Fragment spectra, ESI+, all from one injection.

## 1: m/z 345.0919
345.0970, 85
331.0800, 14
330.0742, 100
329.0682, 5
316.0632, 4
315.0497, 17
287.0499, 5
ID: Tentatively Pachypodol, COc1cc(O)c2c(=O)c(OC)c(-c3ccc(O)c(OC)c3)oc2c1 (C18H16O7, [M+H]+). Class: Flavonoids. Estimated probability 0.51. Elutes at 11.5 min.
Candidates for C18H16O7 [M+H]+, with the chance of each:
Pachypodol, COc1cc(O)c2c(=O)c(OC)c(-c3ccc(O)c(OC)c3)oc2c1, p=0.51
Ayanin, COc1cc(O)c2c(=O)c(OC)c(-c3ccc(OC)c(O)c3)oc2c1, p=0.11
other, p=0.38
Peaks:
315.0497: C16H11O7+ loss of C2H6
329.0682: C17H13O7+ loss of CH4
345.0970: precursor

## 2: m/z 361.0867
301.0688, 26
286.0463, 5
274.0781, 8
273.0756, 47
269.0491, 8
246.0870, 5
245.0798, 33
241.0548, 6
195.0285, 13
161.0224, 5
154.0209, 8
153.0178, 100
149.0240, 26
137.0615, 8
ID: Likely COc1ccc(C2Oc3cc(O)cc(O)c3C(=O)C2OC(C)=O)cc1O or a close isomer (C18H16O8, [M+H]+). Class: Flavonoids. A better scan would help confirm this. Estimated probability 0.81. Elutes at 9.9 min.
Candidates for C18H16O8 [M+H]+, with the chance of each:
COc1ccc(C2Oc3cc(O)cc(O)c3C(=O)C2OC(C)=O)cc1O, p=0.23
COc1cc(C2Oc3cc(O)cc(O)c3C(=O)C2OC(C)=O)ccc1O, p=0.14
other, p=0.63
Peaks:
149.0240: C8H5O3+
153.0178: C7H5O4+
161.0224: C9H5O3+
195.0285: C9H7O5+
245.0798: C14H13O4+
273.0756: C15H13O5+ loss of C3H4O3
301.0688: C16H13O6+ loss of C2H4O2

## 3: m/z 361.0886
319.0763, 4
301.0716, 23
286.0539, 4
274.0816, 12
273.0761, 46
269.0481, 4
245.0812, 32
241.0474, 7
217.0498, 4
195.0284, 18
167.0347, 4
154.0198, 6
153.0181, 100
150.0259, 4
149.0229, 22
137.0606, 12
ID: Likely COc1ccc(C2Oc3cc(O)cc(O)c3C(=O)C2OC(C)=O)cc1O or a close isomer (C18H16O8, [M+H]+). Class: Flavonoids. Estimated probability 0.86. Elutes at 9.9 min.
Candidates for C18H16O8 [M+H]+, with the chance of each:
COc1ccc(C2Oc3cc(O)cc(O)c3C(=O)C2OC(C)=O)cc1O, p=0.25
COc1cc(C2Oc3cc(O)cc(O)c3C(=O)C2OC(C)=O)ccc1O, p=0.15
other, p=0.60
Peaks:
137.0606: C8H9O2+
149.0229: C8H5O3+
153.0181: C7H5O4+
167.0347: C8H7O4+
195.0284: C9H7O5+
217.0498: C12H9O4+
241.0474: C14H9O4+
245.0812: C14H13O4+
273.0761: C15H13O5+ loss of C3H4O3
301.0716: C16H13O6+ loss of C2H4O2

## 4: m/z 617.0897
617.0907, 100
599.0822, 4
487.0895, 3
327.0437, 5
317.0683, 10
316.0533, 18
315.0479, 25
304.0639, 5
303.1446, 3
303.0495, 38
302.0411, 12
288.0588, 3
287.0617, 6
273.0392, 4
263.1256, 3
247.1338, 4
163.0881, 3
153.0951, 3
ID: Likely formula C31H20O14 ([M+H]+, ion C31H21O14+). Class: Flavonoids. Estimated probability 0.84. Elutes at 11.4 min.
Candidates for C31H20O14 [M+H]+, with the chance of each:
O=c1c(O)c(-c2ccc(O)c(OCOc3cc(-c4oc5cc(O)cc(O)c5c(=O)c4O)ccc3O)c2)oc2cc(O)cc(O)c12, p=0.18
COc1cc(-c2oc3cc(O)cc(O)c3c(=O)c2O)ccc1OOc1ccc(-c2oc3cc(O)cc(O)c3c(=O)c2O)cc1O (in silico), p=0.04
other, p=0.78
Peaks:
273.0392: C14H9O6+
303.0495: C15H11O7+
315.0479: C16H11O7+
599.0822: C31H19O13+ loss of H2O
617.0907: precursor

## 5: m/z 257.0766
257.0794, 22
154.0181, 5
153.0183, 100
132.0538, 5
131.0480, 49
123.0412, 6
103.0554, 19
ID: Likely formula C15H12O4 ([M+H]+, ion C15H13O4+). Estimated probability 0.98. Elutes at 11.7 min.
Candidates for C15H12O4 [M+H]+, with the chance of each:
O=C1CC(=C2C=CCC=C2)Oc2cc(O)cc(O)c21 (in silico), p=0.12
O=C1C=C(O)CC(=O)C1=C(O)C=Cc1ccccc1 (in silico), p=0.08
other, p=0.80
Peaks:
103.0554: C8H7+
131.0480: C9H7O+
153.0183: C7H5O4+
257.0794: precursor

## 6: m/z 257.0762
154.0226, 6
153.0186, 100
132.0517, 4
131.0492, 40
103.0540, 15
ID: [M+H]+ of C15H12O4; a weak lead is Pinocembrin, O=C1CC(c2ccccc2)Oc2cc(O)cc(O)c21 or something close to it. Estimated probability 0.64. Elutes at 11.8 min.
Candidates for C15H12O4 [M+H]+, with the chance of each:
Pinocembrin, O=C1CC(c2ccccc2)Oc2cc(O)cc(O)c21, p=0.14
other, p=0.86
Peaks:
103.0540: C8H7+
131.0492: C9H7O+
153.0186: C7H5O4+

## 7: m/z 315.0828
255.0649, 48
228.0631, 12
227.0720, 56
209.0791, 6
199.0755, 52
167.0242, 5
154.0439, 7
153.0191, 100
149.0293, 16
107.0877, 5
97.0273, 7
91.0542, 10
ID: [M+H]+ of C17H14O6, probably CC(=O)OC1C(=O)c2c(O)cc(O)cc2OC1c1ccccc1. Estimated probability 0.82. Elutes at 11.7 min.
Candidates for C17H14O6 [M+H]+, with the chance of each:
CC(=O)OC1C(=O)c2c(O)cc(O)cc2OC1c1ccccc1, p=0.82
other, p=0.18
Peaks:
91.0542: C7H7+ benzyl/tropylium
97.0273: C5H5O2+
153.0191: C7H5O4+
199.0755: C13H11O2+
227.0720: C14H11O3+ loss of C3H4O3
255.0649: C15H11O4+ loss of C2H4O2

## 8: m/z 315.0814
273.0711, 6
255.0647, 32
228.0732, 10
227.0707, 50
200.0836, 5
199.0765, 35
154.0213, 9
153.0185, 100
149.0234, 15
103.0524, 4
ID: [M+H]+ of C17H14O6, probably CC(=O)OC1C(=O)c2c(O)cc(O)cc2OC1c1ccccc1. Class: Flavonoids. Estimated probability 0.86. Elutes at 11.8 min.
Candidates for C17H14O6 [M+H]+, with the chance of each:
CC(=O)OC1C(=O)c2c(O)cc(O)cc2OC1c1ccccc1, p=0.86
other, p=0.14
Peaks:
103.0524: C8H7+
149.0234: C8H5O3+
153.0185: C7H5O4+
199.0765: C13H11O2+
227.0707: C14H11O3+ loss of C3H4O3
255.0647: C15H11O4+ loss of C2H4O2

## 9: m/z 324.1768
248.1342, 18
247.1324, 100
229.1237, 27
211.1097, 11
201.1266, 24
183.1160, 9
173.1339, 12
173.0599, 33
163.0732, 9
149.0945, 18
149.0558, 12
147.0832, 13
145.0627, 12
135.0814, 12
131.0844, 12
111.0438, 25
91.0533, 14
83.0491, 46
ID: Likely formula C17H22O5 ([M+NH4]+, ion C17H26NO5+). Estimated probability 0.77. Elutes at 11.4 min.
Peaks:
83.0491: C5H7O+
91.0533: C7H7+
111.0438: C6H7O2+
131.0844: C10H11+
135.0814: C9H11O+
149.0945: C10H13O+
173.0599: C11H9O2+
173.1339: C13H17+
183.1160: C14H15+
201.1266: C14H17O+
211.1097: C15H15O+
229.1237: C15H17O2+ loss of C2H9NO3
247.1324: C15H19O3+ loss of C2H7NO2

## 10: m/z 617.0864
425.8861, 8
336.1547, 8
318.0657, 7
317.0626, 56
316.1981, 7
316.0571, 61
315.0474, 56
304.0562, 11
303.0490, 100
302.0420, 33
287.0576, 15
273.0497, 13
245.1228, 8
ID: Likely formula C31H20O14 ([M+H]+, ion C31H21O14+). Class: Flavonoids. A better scan would help confirm this. Estimated probability 0.80. Elutes at 11.5 min.
Candidates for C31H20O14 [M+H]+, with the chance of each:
O=c1c(O)c(-c2ccc(O)c(OCOc3cc(-c4oc5cc(O)cc(O)c5c(=O)c4O)ccc3O)c2)oc2cc(O)cc(O)c12, p=0.13
COc1cc(-c2oc3cc(O)cc(O)c3c(=O)c2O)ccc1OOc1ccc(-c2oc3cc(O)cc(O)c3c(=O)c2O)cc1O (in silico), p=0.03
other, p=0.84
Peaks:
303.0490: C15H11O7+

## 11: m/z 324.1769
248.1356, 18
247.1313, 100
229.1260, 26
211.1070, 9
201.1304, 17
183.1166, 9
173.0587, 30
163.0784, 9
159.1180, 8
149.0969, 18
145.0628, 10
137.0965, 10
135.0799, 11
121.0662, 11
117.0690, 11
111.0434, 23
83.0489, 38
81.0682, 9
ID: Likely formula C17H22O5 ([M+NH4]+, ion C17H26NO5+). Estimated probability 0.77. Elutes at 11.4 min.
Peaks:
81.0682: C6H9+
83.0489: C5H7O+
111.0434: C6H7O2+
117.0690: C9H9+
121.0662: C8H9O+
135.0799: C9H11O+
137.0965: C9H13O+
145.0628: C10H9O+
149.0969: C10H13O+
159.1180: C12H15+
173.0587: C11H9O2+
183.1166: C14H15+
247.1313: C15H19O3+ loss of C2H7NO2

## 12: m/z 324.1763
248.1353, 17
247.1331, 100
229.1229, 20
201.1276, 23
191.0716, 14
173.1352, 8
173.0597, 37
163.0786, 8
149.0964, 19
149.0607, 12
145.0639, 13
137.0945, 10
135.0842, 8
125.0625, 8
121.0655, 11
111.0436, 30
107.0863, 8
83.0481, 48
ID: Likely formula C17H22O5 ([M+NH4]+, ion C17H26NO5+). Estimated probability 0.77. Elutes at 11.4 min.
Peaks:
83.0481: C5H7O+
107.0863: C8H11+
111.0436: C6H7O2+
121.0655: C8H9O+
137.0945: C9H13O+
145.0639: C10H9O+
149.0607: C9H9O2+
149.0964: C10H13O+
173.0597: C11H9O2+
191.0716: C11H11O3+
201.1276: C14H17O+
229.1229: C15H17O2+ loss of C2H9NO3
247.1331: C15H19O3+ loss of C2H7NO2

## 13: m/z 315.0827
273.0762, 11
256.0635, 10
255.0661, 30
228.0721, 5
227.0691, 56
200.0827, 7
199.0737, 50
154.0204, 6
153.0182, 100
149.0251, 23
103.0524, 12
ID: [M+H]+ of C17H14O6, probably CC(=O)OC1C(=O)c2c(O)cc(O)cc2OC1c1ccccc1. Class: Flavonoids. Estimated probability 0.85. Elutes at 11.7 min.
Candidates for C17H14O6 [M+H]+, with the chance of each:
CC(=O)OC1C(=O)c2c(O)cc(O)cc2OC1c1ccccc1, p=0.85
other, p=0.15
Peaks:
103.0524: C8H7+
149.0251: C8H5O3+
153.0182: C7H5O4+
199.0737: C13H11O2+
227.0691: C14H11O3+ loss of C3H4O3
255.0661: C15H11O4+ loss of C2H4O2
273.0762: C15H13O5+ loss of C2H2O

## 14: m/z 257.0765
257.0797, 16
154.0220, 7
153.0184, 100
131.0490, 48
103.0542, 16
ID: Likely formula C15H12O4 ([M+H]+, ion C15H13O4+). Estimated probability 1.00. Elutes at 11.8 min.
Candidates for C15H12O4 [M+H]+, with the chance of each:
O=C1CC(=C2C=CCC=C2)Oc2cc(O)cc(O)c21 (in silico), p=0.12
O=C1C=C(O)CC(=O)C1=C(O)C=Cc1ccccc1 (in silico), p=0.08
other, p=0.80
Peaks:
103.0542: C8H7+
131.0490: C9H7O+
153.0184: C7H5O4+
257.0797: precursor

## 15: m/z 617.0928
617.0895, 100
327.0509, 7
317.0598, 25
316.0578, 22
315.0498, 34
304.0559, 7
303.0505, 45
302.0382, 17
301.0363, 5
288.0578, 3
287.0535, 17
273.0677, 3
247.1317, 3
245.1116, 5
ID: Ion formula probably C31H21O14+. Class: Flavonoids. Estimated probability 0.87. Elutes at 11.4 min.
Peaks:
287.0535: C15H11O6+
303.0505: C15H11O7+
315.0498: C16H11O7+
327.0509: C17H11O7+
617.0895: precursor

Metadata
Species: Eremophila saligna
MS platform: micrOTOF-Q II
Material: leaf extract
Setting: eremean
Phylogenetic clade: ag
Data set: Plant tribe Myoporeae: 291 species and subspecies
